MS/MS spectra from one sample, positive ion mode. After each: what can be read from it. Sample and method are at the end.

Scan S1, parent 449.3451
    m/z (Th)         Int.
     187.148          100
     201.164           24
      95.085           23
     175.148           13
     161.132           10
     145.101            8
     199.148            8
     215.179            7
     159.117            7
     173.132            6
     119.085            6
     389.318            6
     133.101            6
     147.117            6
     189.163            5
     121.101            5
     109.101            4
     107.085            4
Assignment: Ion formula probably C27H46NO4+. The selected precursor is its M+1 isotope peak. Retention time: 6.9 min.

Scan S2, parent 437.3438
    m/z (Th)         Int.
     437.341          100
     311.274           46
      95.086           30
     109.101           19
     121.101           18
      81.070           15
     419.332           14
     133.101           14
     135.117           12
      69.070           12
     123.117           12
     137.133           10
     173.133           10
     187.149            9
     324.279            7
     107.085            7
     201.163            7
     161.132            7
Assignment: Losses from the precursor: H2O to 419.332. Fragments with one fitting formula: 173.133 C13H17+, 161.132 C12H17+, 137.133 C10H17+, 135.117 C10H15+, 133.101 C10H13+, 123.117 C9H15+, 121.101 C9H13+, 109.101 C8H13+, 107.085 C8H11+, 95.086 C7H11+, 81.070 C6H9+, 69.070 C5H9+. Retention time: 6.8 min.

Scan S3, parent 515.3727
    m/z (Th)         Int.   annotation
     191.180          100    C14H23+
     187.148           54    C14H19+
     395.331           46   C28H43O+
     161.133           33    C12H17+
     147.117           32    C11H15+
     173.133           29    C13H17+
     189.164           26    C14H21+
      95.086           25     C7H11+
     203.180           25    C15H23+
     133.101           24    C10H13+
     121.101           24     C9H13+
     135.117           23    C10H15+
     205.158           23   C14H21O+
     119.085           22     C9H11+
     109.101           20     C8H13+
     515.377           19  precursor
     107.086           17     C8H11+
     159.117           16    C12H15+
Assignment: Ion C32H51O5+, likely [M+H]+ of C32H50O5; structure open. Retention time: 6.9 min.
Possible structures for C32H50O5 [M+H]+ (probability): 0.13 COC(=O)C12CCC(C(C)=O)C1C1CCC3C4(C)CCC(OC(C)=O)C(C)(C)C4CCC3(C)C1(C)CC2; 0.87 none of these

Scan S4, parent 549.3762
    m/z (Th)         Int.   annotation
     549.375          100  precursor
     199.133           58  C11H19O3+
     200.136           26
      81.070            7      C6H9+
     450.315            6
     271.701            6
     512.245            5
     189.177            5
     172.961            5
     365.400            5
     170.219            5
      71.086            5     C5H11+
     126.003            4
     208.149            4
      97.065            4     C6H9O+
      71.949            4
      57.070            4      C4H9+
Assignment: Ion formula probably C30H54NaO7+. Another ion of the same compound would help confirm this. Retention time: 6.9 min.

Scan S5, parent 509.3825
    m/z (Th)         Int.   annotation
     509.385          100  precursor
     125.096           61    C8H13O+
      97.101           54     C7H13+
     189.112           40   C9H17O4+
      83.086           36     C6H11+
      95.086           31     C7H11+
      67.055           26      C5H7+
     107.086           26     C8H11+
      55.055           24      C4H7+
      81.070           22      C6H9+
     227.128           20  C12H19O4+
      69.070           19      C5H9+
      89.060           18
     109.101           17     C8H13+
     121.101           13     C9H13+
      57.070           13      C4H9+
     468.355           13
      93.070           12      C7H9+
Assignment: Ion formula probably C30H53O6+. Retention time: 6.9 min.

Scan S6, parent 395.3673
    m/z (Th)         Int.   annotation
     395.368          100  precursor
     159.117           35    C12H15+
      95.086           21     C7H11+
     105.070           21      C8H9+
      81.070           19      C6H9+
     145.101           19    C11H13+
     147.117           19    C11H15+
     133.101           17    C10H13+
     161.133           16    C12H17+
     173.133           16    C13H17+
     109.101           14     C8H13+
      69.070           14      C5H9+
     107.086           13     C8H11+
     213.164           12    C16H21+
      71.086           11     C5H11+
      83.086           11     C6H11+
     123.117           10     C9H15+
      57.070           10      C4H9+
Assignment: Ion C29H47+, likely [M+H-2H2O]+ of C29H50O2; structure open. Retention time: 7.0 min.

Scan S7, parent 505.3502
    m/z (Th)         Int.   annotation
     505.348          100  precursor
     199.133           19  C11H19O3+
     249.110           18 C12H18NaO4+
     200.137            9
     297.966            4
     276.001            4
     274.965            4
     346.117            4
     103.985            3
      95.085            3     C7H11+
      83.011            3  C2H4NaO2+
Assignment: Ion formula probably C28H50NaO6+. Retention time: 7.0 min.

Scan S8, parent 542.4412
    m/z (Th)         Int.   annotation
     158.081          100  C7H12NO3+
     542.442           86  precursor
      60.045           82    C2H6NO+
     140.071           80  C7H10NO2+
     176.092           33  C7H14NO4+
     524.431           25 C31H58NO5+ (loss of H2O)
     141.055           20    C7H9O3+
      97.065           14     C6H9O+
      80.050           13     C5H6N+
      81.034           13     C5H5O+
     128.071           10  C6H10NO2+
      98.060            9    C5H8NO+
     122.060            8    C7H8NO+
     112.076            8   C6H10NO+
      95.049            7     C6H7O+
      69.070            7      C5H9+
     123.044            6    C7H7O2+
      57.071            6      C4H9+
Assignment: Ion formula probably C31H60NO6+. This scan alone may not settle the call. Retention time: 6.9 min.

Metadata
Organism: Homo sapiens
Instrument: Q Exactive
Study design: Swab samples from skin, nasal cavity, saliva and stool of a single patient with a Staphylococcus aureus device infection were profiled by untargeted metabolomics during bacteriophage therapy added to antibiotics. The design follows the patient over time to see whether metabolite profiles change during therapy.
Time: day 32
Extract: ethanol-water (9:1)
Material: feces swab
Treatment: bacteriophage therapy with antibiotics
Clinical group: Staphylococcus aureus device infection
Method: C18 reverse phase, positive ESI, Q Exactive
Data set: Bacteriophage
Tags: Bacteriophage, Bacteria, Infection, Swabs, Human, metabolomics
